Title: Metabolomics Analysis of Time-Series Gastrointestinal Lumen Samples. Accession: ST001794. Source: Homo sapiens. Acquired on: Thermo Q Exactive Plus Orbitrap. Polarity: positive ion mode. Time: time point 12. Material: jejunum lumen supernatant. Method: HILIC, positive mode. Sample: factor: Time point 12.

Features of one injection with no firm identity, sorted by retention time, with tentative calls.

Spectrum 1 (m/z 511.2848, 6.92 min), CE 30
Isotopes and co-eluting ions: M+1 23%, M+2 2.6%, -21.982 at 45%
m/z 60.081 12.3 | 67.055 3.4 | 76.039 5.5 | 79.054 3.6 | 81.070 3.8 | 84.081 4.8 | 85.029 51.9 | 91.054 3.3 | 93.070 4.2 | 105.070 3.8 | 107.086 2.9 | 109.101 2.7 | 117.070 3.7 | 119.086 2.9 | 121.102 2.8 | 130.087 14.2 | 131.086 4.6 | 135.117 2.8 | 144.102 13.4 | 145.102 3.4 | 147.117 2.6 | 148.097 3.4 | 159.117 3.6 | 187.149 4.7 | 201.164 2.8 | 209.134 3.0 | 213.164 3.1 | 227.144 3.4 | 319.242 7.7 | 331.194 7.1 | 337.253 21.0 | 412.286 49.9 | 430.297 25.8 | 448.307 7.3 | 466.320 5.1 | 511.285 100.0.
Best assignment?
By mass alone: 159.117 C12H15+, 148.097 C6H14NO3+, 147.117 C11H15+, 145.102 C11H13+, 144.102 C7H14NO2+, 135.117 C10H15+, 131.086 C10H11+, 130.087 C6H12NO2+, 121.102 C9H13+, 119.086 C9H11+, 117.070 C9H9+, 109.101 C8H13+, 107.086 C8H11+, 105.070 C8H9+, 93.070 C7H9+, 91.054 C7H7+, 85.029 C4H5O2+, 84.081 C5H10N+, 81.070 C6H9+, 79.054 C6H7+, 76.039 C2H6NO2+, 67.055 C5H7+, 60.081 C3H10N+.

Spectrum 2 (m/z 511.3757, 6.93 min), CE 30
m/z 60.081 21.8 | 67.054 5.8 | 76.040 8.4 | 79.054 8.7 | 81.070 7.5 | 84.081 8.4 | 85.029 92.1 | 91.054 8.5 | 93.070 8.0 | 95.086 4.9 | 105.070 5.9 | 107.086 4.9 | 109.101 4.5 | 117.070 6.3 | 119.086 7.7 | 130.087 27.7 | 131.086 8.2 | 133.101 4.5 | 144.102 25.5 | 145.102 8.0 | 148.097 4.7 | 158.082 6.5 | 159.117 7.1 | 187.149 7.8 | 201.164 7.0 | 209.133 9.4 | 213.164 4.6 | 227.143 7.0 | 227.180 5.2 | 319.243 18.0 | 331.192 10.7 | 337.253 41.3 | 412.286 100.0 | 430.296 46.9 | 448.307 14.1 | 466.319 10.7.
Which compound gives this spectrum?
Tentative composition C28H51N2O6+. (p = 0.69) The spectrum may be mixed.
Peaks: m/z 60.081 C3H10N+ | m/z 67.054 C5H7+ | m/z 76.040 C2H6NO2+ | m/z 79.054 C6H7+ | m/z 81.070 C6H9+ | m/z 84.081 C5H10N+ | m/z 85.029 C4H5O2+ | m/z 91.054 C7H7+ | m/z 93.070 C7H9+ | m/z 95.086 C7H11+ | m/z 105.070 C8H9+ | m/z 107.086 C8H11+ | m/z 109.101 C8H13+ | m/z 117.070 C9H9+ | m/z 119.086 C9H11+ | m/z 130.087 C6H12NO2+ | m/z 131.086 C10H11+ | m/z 133.101 C10H13+ | m/z 144.102 C7H14NO2+ | m/z 145.102 C11H13+ | m/z 148.097 C6H14NO3+ | m/z 158.082 C7H12NO3+ | m/z 159.117 C12H15+ | m/z 187.149 C14H19+ | m/z 201.164 C15H21+ | m/z 209.133 C16H17+ | m/z 213.164 C16H21+ | m/z 227.143 C16H19O+ | m/z 227.180 C17H23+ | m/z 412.286 C26H38NO3+ | m/z 430.296 C26H40NO4+ | m/z 448.307 C26H42NO5+

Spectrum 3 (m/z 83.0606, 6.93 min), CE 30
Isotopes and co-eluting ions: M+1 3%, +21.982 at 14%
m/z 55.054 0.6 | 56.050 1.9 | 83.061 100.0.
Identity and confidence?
C4H7N2+; most likely C4H6N2 as [M+H]+. No structure assigned. A better scan would help confirm this. (p = 0.82).
Peaks: m/z 56.050 C3H6N+ | m/z 83.061 C4H7N2+ (precursor)
Possible structures for C4H6N2 [M+H]+ (probability): Fomepizole, Cc1cn[nH]c1: 29% | 2-Methylimidazole, Cc1ncc[nH]1: 9% | 1-Methylimidazole, Cn1ccnc1: 7% | not listed: 55%
